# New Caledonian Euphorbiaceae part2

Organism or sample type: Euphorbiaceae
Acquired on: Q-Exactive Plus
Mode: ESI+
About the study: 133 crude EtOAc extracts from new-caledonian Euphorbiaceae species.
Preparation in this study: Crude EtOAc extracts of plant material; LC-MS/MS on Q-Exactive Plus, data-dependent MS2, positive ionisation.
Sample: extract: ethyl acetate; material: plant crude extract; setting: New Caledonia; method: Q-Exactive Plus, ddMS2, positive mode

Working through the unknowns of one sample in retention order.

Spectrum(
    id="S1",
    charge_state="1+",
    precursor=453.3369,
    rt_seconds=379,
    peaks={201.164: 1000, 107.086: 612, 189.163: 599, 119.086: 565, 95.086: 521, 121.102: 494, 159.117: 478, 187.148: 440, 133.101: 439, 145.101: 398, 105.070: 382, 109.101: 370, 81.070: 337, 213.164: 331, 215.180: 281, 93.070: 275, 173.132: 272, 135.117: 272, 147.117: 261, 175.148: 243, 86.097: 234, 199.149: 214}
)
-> Low-mass fragments fit 173.132 C13H17+, 159.117 C12H15+, 145.101 C11H13+, 119.086 C9H11+, 109.101 C8H13+, 107.086 C8H11+, 105.070 C8H9+, 95.086 C7H11+, 93.070 C7H9+, 86.097 C5H12N+, 81.070 C6H9+. Commonly read as 86.097 (leucine or isoleucine immonium), though other structures fit. No formula scored well. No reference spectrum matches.

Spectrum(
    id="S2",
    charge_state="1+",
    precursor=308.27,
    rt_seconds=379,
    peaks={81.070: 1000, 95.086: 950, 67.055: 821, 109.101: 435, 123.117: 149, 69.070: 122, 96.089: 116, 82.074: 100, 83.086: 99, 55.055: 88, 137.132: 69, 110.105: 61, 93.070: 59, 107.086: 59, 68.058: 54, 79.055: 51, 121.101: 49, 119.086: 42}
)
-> Low-mass fragments fit 137.132 C10H17+, 123.117 C9H15+, 109.101 C8H13+, 107.086 C8H11+, 95.086 C7H11+, 93.070 C7H9+, 83.086 C6H11+, 81.070 C6H9+, 79.055 C6H7+, 69.070 C5H9+, 67.055 C5H7+, 55.055 C4H7+. No formula scored well. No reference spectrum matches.

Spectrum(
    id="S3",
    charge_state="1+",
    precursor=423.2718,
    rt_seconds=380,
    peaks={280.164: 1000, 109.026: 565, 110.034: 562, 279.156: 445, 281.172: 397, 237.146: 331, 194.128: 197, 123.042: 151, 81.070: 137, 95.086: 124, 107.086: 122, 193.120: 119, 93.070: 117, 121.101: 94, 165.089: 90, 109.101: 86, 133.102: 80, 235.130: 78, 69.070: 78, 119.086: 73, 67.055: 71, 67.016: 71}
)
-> Low-mass fragments fit 119.086 C9H11+, 109.101 C8H13+, 107.086 C8H11+, 95.086 C7H11+, 93.070 C7H9+, 81.070 C6H9+, 69.070 C5H9+, 67.055 C5H7+. No formula scored well. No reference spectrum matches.

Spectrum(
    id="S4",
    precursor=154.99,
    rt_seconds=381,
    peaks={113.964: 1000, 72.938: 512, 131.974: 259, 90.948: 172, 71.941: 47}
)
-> Reads as inorganic or metal-containing ion.

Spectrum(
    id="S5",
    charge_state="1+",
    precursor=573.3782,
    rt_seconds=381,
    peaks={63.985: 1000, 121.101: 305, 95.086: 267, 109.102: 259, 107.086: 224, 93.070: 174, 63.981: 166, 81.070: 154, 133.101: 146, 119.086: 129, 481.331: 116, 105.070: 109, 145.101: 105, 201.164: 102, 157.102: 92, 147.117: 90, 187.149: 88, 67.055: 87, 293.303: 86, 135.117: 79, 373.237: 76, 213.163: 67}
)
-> Low-mass fragments fit 145.101 C11H13+, 119.086 C9H11+, 109.102 C8H13+, 107.086 C8H11+, 105.070 C8H9+, 95.086 C7H11+, 93.070 C7H9+, 81.070 C6H9+, 67.055 C5H7+. No formula scored well. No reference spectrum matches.

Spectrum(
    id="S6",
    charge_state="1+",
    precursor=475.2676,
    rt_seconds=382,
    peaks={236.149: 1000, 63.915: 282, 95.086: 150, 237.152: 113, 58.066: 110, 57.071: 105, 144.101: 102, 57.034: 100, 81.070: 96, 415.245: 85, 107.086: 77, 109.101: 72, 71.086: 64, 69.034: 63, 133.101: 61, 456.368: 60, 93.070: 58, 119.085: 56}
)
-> Low-mass fragments fit 119.085 C9H11+, 109.101 C8H13+, 107.086 C8H11+, 95.086 C7H11+, 93.070 C7H9+, 81.070 C6H9+, 71.086 C5H11+, 69.034 C4H5O+, 58.066 C3H8N+, 57.071 C4H9+, 57.034 C3H5O+. No formula scored well. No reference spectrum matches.

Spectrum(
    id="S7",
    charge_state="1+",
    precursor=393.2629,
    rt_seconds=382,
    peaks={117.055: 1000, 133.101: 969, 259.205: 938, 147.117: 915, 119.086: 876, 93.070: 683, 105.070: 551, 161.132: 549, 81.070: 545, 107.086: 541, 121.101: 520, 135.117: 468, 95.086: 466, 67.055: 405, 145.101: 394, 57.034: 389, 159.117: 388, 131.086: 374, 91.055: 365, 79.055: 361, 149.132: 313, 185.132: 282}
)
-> Low-mass fragments fit 161.132 C12H17+, 159.117 C12H15+, 149.132 C11H17+, 145.101 C11H13+, 131.086 C10H11+, 119.086 C9H11+, 117.055 C5H9O3+, 107.086 C8H11+, 105.070 C8H9+, 95.086 C7H11+, 93.070 C7H9+, 91.055 C7H7+, 81.070 C6H9+, 79.055 C6H7+, 67.055 C5H7+, 57.034 C3H5O+. Commonly read as 91.055 (benzyl or tropylium), though other structures fit. No formula scored well. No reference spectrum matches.

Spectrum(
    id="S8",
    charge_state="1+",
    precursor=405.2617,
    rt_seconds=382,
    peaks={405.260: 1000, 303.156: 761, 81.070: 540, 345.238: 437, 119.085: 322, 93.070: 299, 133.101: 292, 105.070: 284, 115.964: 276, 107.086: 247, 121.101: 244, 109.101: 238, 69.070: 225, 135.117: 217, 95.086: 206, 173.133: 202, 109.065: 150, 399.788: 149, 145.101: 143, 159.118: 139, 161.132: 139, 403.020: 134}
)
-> Low-mass fragments fit 173.133 C13H17+, 159.118 C12H15+, 145.101 C11H13+, 119.085 C9H11+, 109.101 C8H13+, 109.065 C7H9O+, 107.086 C8H11+, 105.070 C8H9+, 95.086 C7H11+, 93.070 C7H9+, 81.070 C6H9+, 69.070 C5H9+. No formula scored well. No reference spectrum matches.

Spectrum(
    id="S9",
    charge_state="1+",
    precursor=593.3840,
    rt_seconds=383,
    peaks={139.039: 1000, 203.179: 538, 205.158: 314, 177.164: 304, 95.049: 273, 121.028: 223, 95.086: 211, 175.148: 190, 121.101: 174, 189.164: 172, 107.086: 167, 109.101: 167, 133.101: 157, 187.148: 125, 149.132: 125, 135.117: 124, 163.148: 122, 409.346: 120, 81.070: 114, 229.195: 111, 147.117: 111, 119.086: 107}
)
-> Low-mass fragments fit 163.148 C12H19+, 119.086 C9H11+, 109.101 C8H13+, 107.086 C8H11+, 95.086 C7H11+, 95.049 C6H7O+, 81.070 C6H9+. No formula scored well. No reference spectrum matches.

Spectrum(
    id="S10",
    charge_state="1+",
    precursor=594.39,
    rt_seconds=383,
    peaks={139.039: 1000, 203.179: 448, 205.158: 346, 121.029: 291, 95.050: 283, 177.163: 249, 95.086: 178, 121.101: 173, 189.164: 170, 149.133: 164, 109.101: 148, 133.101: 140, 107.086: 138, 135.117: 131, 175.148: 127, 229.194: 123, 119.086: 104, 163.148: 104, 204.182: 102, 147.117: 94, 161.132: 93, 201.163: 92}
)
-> Low-mass fragments fit 163.148 C12H19+, 161.132 C12H17+, 149.133 C11H17+, 119.086 C9H11+, 109.101 C8H13+, 107.086 C8H11+, 95.086 C7H11+, 95.050 C6H7O+. No formula scored well. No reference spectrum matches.

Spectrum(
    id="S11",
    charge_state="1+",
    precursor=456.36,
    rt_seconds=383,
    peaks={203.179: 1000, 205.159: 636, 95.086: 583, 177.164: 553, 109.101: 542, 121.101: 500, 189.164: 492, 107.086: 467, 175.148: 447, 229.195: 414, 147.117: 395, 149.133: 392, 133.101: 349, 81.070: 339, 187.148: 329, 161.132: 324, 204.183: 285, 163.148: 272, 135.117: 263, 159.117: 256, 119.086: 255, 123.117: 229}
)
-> Low-mass fragments fit 163.148 C12H19+, 161.132 C12H17+, 159.117 C12H15+, 149.133 C11H17+, 123.117 C9H15+, 119.086 C9H11+, 109.101 C8H13+, 107.086 C8H11+, 95.086 C7H11+, 81.070 C6H9+. No formula scored well. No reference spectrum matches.

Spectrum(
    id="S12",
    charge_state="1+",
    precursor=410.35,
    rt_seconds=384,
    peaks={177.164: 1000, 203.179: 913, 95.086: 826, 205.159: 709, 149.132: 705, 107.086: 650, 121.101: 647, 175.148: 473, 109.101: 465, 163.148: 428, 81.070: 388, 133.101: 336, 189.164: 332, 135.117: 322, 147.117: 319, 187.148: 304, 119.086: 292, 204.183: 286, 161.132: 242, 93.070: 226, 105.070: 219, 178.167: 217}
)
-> Composition C29H45O+; not identified further. What was isolated is the M+1 isotope of that ion.

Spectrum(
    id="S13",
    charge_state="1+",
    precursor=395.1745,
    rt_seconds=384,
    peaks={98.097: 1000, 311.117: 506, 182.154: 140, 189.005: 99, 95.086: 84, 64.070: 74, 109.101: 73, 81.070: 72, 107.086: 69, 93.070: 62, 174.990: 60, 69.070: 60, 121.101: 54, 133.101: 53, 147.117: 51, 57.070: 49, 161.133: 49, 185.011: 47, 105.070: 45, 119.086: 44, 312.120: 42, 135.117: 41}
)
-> Low-mass fragments fit 109.101 C8H13+, 107.086 C8H11+, 98.097 C6H12N+, 95.086 C7H11+, 93.070 C7H9+, 81.070 C6H9+, 69.070 C5H9+. No formula scored well. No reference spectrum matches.

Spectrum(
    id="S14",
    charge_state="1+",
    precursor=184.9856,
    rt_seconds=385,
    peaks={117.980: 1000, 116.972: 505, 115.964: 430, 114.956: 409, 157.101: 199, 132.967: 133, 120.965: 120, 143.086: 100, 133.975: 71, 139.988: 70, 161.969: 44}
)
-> Reads as inorganic or metal-containing ion.

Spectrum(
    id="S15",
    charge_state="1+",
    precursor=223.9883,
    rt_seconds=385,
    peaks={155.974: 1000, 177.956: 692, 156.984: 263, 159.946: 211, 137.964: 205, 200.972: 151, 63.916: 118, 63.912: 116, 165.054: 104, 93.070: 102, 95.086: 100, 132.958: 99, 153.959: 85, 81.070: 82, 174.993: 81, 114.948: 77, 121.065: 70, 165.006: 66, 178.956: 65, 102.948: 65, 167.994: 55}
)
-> Reads as inorganic or metal-containing ion.

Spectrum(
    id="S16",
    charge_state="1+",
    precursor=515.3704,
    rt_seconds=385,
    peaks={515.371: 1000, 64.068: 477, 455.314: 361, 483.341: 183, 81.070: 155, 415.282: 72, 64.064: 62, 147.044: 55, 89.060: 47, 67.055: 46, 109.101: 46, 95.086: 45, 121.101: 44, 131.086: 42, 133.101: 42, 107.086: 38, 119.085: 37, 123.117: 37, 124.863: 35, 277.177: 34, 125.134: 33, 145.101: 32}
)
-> Low-mass fragments fit 145.101 C11H13+, 131.086 C10H11+, 123.117 C9H15+, 119.085 C9H11+, 109.101 C8H13+, 107.086 C8H11+, 95.086 C7H11+, 89.060 C4H9O2+, 81.070 C6H9+, 67.055 C5H7+. No formula scored well. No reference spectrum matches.

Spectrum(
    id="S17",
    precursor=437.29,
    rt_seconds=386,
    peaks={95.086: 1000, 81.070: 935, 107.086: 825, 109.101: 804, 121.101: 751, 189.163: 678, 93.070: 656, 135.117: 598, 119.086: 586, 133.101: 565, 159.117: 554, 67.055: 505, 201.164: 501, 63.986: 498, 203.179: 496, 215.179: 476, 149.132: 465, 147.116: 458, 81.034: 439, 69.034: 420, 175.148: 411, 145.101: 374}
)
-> Low-mass fragments fit 159.117 C12H15+, 149.132 C11H17+, 145.101 C11H13+, 119.086 C9H11+, 109.101 C8H13+, 107.086 C8H11+, 95.086 C7H11+, 93.070 C7H9+, 81.070 C6H9+, 81.034 C5H5O+, 69.034 C4H5O+, 67.055 C5H7+. No formula scored well. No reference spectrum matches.

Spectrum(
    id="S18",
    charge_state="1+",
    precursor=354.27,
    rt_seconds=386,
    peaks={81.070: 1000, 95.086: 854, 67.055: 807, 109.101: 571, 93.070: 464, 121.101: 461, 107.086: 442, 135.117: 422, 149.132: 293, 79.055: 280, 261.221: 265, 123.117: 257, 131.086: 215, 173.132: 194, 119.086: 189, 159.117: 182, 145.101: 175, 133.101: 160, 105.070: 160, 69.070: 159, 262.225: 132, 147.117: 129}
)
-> Low-mass fragments fit 149.132 C11H17+, 145.101 C11H13+, 131.086 C10H11+, 123.117 C9H15+, 119.086 C9H11+, 109.101 C8H13+, 107.086 C8H11+, 105.070 C8H9+, 95.086 C7H11+, 93.070 C7H9+, 81.070 C6H9+, 79.055 C6H7+, 69.070 C5H9+, 67.055 C5H7+. No formula scored well. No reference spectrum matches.

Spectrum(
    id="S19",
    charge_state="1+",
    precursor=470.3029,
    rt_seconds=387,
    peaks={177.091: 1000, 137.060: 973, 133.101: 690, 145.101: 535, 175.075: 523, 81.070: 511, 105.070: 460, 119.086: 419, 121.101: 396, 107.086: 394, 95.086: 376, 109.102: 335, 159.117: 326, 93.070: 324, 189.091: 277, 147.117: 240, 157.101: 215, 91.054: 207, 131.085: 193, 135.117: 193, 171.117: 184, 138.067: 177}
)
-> Low-mass fragments fit 171.117 C13H15+, 159.117 C12H15+, 157.101 C12H13+, 145.101 C11H13+, 131.085 C10H11+, 119.086 C9H11+, 109.102 C8H13+, 107.086 C8H11+, 105.070 C8H9+, 95.086 C7H11+, 93.070 C7H9+, 91.054 C7H7+, 81.070 C6H9+. Commonly read as 91.054 (benzyl or tropylium), though other structures fit. No formula scored well. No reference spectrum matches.

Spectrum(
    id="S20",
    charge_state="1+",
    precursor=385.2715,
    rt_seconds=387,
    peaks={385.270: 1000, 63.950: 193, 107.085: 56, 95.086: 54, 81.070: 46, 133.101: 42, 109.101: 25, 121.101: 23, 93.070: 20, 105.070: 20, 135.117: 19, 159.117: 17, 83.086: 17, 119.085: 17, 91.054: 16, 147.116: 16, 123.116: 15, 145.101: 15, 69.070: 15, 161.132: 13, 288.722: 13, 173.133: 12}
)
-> Low-mass fragments fit 173.133 C13H17+, 161.132 C12H17+, 159.117 C12H15+, 145.101 C11H13+, 119.085 C9H11+, 109.101 C8H13+, 107.085 C8H11+, 105.070 C8H9+, 95.086 C7H11+, 93.070 C7H9+, 91.054 C7H7+, 83.086 C6H11+, 81.070 C6H9+, 69.070 C5H9+. No formula scored well. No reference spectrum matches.

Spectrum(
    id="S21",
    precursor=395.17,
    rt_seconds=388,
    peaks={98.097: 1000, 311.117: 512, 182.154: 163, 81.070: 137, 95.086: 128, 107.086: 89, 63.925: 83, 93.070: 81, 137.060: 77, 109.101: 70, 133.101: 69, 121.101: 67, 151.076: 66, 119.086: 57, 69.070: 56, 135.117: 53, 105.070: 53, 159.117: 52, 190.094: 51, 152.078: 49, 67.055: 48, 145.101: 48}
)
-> Low-mass fragments fit 159.117 C12H15+, 119.086 C9H11+, 109.101 C8H13+, 107.086 C8H11+, 105.070 C8H9+, 98.097 C6H12N+, 95.086 C7H11+, 93.070 C7H9+, 81.070 C6H9+, 69.070 C5H9+. No formula scored well. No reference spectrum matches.

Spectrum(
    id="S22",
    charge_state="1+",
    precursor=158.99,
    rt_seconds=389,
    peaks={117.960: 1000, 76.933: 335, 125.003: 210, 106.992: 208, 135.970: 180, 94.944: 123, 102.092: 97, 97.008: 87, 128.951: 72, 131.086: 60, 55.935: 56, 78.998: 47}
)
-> Reads as inorganic or metal-containing ion.
